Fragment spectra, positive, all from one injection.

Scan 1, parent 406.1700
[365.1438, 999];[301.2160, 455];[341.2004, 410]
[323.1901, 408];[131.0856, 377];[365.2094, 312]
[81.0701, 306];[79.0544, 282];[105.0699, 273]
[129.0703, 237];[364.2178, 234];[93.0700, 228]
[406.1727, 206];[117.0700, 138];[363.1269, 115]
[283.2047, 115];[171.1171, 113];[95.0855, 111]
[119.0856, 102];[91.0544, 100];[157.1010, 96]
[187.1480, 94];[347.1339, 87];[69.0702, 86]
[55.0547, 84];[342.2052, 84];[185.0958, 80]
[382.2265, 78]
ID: By mass alone: 171.1171 C13H15+, 157.1010 C12H13+, 131.0856 C10H11+, 129.0703 C10H9+, 119.0856 C9H11+, 117.0700 C9H9+, 105.0699 C8H9+, 95.0855 C7H11+, 93.0700 C7H9+, 91.0544 C7H7+, 81.0701 C6H9+, 79.0544 C6H7+, 69.0702 C5H9+, 55.0547 C4H7+. Formula: undetermined. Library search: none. RT = 397 s

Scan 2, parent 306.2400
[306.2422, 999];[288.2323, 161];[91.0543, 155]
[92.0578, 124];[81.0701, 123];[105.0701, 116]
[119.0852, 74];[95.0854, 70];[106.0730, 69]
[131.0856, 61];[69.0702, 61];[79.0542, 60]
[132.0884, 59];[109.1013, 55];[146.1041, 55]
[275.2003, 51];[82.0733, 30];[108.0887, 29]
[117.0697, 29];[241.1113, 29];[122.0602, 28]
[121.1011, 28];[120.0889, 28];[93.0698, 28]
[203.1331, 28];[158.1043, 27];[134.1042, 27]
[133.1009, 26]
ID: Ion formula probably C17H33NNaO2+. This ion alone may not settle the call. RT = 398 s.
Peaks: 69.0702 = C5H9+ | 79.0542 = C6H7+ | 81.0701 = C6H9+ | 91.0543 = C7H7+ | 93.0698 = C7H9+ | 95.0854 = C7H11+ | 105.0701 = C8H9+ | 109.1013 = C8H13+ | 117.0697 = C9H9+ | 119.0852 = C9H11+ | 121.1011 = C9H13+ | 131.0856 = C10H11+ | 133.1009 = C10H13+ | 306.2422 = C17H33NNaO2+ precursor

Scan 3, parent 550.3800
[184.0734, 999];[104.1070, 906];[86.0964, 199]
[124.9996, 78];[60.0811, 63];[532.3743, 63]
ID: By mass alone: 104.1070 C5H14NO+, 86.0964 C5H12N+, 60.0811 C3H10N+. Commonly read as 104.1070 (choline), though other structures fit. Formula: undetermined. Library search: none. RT = 423 s

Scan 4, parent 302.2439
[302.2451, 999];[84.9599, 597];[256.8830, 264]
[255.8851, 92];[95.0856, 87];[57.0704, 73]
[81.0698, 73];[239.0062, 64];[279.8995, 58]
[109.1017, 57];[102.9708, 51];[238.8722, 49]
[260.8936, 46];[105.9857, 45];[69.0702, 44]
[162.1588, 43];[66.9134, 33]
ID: Ion formula probably C18H33NNaO+. This ion alone may not settle the call. RT = 438 s

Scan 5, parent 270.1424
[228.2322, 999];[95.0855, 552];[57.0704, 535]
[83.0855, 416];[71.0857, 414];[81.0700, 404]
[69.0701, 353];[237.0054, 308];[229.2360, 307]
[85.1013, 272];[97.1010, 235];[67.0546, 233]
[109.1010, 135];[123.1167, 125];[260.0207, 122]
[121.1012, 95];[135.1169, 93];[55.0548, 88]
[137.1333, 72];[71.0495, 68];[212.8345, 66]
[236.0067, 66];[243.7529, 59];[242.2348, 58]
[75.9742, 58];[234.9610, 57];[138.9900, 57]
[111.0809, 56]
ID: By mass alone: 111.0809 C7H11O+, 85.1013 C6H13+, 83.0855 C6H11+, 81.0700 C6H9+, 71.0857 C5H11+, 71.0495 C4H7O+, 69.0701 C5H9+, 67.0546 C5H7+, 57.0704 C4H9+, 55.0548 C4H7+. Formula: undetermined. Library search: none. RT = 440 s

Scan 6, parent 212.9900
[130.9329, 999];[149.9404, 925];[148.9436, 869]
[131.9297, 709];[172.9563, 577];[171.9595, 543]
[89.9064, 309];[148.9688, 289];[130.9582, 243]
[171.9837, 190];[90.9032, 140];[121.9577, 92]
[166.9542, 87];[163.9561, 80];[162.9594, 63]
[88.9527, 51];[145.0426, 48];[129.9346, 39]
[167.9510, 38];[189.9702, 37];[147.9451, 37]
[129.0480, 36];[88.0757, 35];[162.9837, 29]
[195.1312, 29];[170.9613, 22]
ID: Likely inorganic or metal-containing ion. RT = 495 s

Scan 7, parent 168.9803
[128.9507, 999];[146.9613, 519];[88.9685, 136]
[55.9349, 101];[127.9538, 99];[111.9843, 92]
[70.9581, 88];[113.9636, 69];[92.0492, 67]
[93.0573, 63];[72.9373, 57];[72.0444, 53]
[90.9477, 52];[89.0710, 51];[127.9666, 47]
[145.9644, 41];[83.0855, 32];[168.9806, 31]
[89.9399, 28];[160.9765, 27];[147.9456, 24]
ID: Likely inorganic or metal-containing ion. RT = 506 s

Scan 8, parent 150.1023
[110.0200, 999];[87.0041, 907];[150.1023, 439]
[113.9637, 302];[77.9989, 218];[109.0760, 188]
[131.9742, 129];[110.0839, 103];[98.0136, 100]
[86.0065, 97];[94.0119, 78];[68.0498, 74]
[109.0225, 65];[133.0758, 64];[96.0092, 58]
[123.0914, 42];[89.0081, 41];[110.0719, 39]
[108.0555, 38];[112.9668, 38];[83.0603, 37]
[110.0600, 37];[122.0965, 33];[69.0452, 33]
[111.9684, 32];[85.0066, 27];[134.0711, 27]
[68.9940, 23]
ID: Ion formula probably C8H12N3+. This spectrum alone may not be enough to confirm it. Some main peaks are unassigned, so the spectrum may be mixed. RT = 540 s

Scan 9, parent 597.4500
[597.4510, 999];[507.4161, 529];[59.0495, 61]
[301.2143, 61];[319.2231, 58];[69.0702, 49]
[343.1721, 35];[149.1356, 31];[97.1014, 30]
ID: By mass alone: 97.1014 C7H13+, 69.0702 C5H9+, 59.0495 C3H7O+. Formula: undetermined. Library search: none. RT = 543 s

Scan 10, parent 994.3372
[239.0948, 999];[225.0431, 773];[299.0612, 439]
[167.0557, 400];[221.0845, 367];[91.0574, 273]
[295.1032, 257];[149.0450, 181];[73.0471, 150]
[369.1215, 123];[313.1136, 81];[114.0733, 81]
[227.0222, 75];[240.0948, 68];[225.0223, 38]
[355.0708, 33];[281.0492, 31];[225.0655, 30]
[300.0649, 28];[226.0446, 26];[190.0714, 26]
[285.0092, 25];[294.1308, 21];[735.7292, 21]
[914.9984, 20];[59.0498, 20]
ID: Likely siloxane background ion. RT = 549 s

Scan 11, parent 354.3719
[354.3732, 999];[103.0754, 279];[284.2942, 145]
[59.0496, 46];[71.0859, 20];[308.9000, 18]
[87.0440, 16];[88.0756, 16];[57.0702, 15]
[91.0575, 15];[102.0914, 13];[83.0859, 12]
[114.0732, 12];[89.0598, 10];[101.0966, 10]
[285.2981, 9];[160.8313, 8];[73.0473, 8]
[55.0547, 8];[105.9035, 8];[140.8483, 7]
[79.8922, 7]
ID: The ion is C23H48NO+. RT = 560 s

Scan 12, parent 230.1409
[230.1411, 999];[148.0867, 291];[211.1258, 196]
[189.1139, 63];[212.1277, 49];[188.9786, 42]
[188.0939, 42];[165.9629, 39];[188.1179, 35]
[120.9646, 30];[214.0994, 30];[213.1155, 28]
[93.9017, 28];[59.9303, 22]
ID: Ion C12H16N5+, likely [M+H]+ of C12H15N5; structure open. This scan alone may not settle the call. RT = 565 s.
Peaks: 148.0867 = C8H10N3+ loss of C4H6N2 | 188.0939 = C9H10N5+ loss of C3H6 | 188.1179 = C11H14N3+ loss of CH2N2 | 189.1139 = C10H13N4+ loss of C2H3N | 230.1411 = C12H16N5+ precursor
Candidates for C12H15N5 [M+H]+, with the chance of each: 0.23 Cc1cc(Nc2cc(C)nc(C)n2)nc(C)n1 | 0.77 none of these

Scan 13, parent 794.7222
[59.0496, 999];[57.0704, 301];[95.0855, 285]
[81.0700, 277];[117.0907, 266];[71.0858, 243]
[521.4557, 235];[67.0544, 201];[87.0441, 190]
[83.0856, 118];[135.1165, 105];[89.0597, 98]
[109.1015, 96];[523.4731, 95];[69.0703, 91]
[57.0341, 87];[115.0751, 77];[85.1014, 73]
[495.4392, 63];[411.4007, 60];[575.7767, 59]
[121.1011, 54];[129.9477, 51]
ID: Ion formula probably C49H96NO6+. RT = 579 s.
Peaks: 57.0341 = C3H5O+ | 57.0704 = C4H9+ | 59.0496 = C3H7O+ | 67.0544 = C5H7+ | 69.0703 = C5H9+ | 71.0858 = C5H11+ | 81.0700 = C6H9+ | 83.0856 = C6H11+ | 85.1014 = C6H13+ | 87.0441 = C4H7O2+ | 95.0855 = C7H11+ | 109.1015 = C8H13+ | 115.0751 = C6H11O2+ | 117.0907 = C6H13O2+ | 121.1011 = C9H13+ | 135.1165 = C10H15+ | 495.4392 = C31H59O4+ | 521.4557 = C33H61O4+ | 523.4731 = C33H63O4+

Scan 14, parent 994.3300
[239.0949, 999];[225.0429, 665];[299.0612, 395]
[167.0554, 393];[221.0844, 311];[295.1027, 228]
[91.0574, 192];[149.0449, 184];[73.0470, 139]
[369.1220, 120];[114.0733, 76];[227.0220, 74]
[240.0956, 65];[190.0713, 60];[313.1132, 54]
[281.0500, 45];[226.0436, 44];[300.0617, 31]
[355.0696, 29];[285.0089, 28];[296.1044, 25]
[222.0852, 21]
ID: Likely siloxane background ion. RT = 579 s

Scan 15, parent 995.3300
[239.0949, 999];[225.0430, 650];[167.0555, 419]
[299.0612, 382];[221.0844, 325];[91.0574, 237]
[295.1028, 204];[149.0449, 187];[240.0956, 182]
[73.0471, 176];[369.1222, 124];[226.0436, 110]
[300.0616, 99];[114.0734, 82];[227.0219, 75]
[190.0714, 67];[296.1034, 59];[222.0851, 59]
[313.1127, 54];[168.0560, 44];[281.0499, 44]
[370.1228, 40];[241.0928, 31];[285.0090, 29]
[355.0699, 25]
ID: Likely siloxane background ion. RT = 609 s

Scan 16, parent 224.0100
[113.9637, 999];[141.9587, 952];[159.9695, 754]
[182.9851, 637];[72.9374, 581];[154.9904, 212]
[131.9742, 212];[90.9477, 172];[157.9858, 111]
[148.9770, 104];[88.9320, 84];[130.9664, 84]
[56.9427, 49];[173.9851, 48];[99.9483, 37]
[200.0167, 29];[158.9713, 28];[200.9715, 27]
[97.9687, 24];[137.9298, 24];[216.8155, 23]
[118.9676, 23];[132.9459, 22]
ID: Likely inorganic or metal-containing ion. RT = 611 s

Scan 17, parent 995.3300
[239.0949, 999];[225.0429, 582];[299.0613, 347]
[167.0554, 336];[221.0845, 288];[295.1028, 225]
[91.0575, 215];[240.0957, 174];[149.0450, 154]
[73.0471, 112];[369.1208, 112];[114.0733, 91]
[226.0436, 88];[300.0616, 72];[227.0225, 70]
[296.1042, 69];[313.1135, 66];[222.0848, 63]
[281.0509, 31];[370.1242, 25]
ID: Likely siloxane background ion. RT = 640 s

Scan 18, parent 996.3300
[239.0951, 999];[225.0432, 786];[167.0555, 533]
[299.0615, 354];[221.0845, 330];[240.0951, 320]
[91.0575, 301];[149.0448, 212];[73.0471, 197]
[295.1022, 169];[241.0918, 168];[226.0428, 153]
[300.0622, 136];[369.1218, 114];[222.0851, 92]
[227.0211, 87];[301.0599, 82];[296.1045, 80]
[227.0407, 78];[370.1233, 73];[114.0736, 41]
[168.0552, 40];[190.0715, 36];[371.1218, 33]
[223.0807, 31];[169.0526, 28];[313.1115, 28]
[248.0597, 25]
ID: Likely siloxane background ion. RT = 670 s

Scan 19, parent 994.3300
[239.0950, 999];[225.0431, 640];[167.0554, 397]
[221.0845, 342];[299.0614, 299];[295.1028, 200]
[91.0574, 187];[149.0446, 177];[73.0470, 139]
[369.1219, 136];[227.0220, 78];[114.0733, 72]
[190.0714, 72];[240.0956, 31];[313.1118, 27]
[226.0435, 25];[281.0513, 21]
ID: Likely siloxane background ion. RT = 670 s

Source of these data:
Organism or sample type: Mus musculus
Acquired on: Q Exactive
Study design: Mouse serum metabolomics comparing sleep-deprived mice with controls. Serum was collected at necropsy and analysed by untargeted LC-MS/MS in positive mode.
Sample: treatment: control (no sleep deprivation); strain: C57BL/6N; method: C18 reverse phase, positive mode, Q Exactive; extract: methanol-water (4:1); material: serum; health: healthy
Data set: ONR Primary - plasma
Accession: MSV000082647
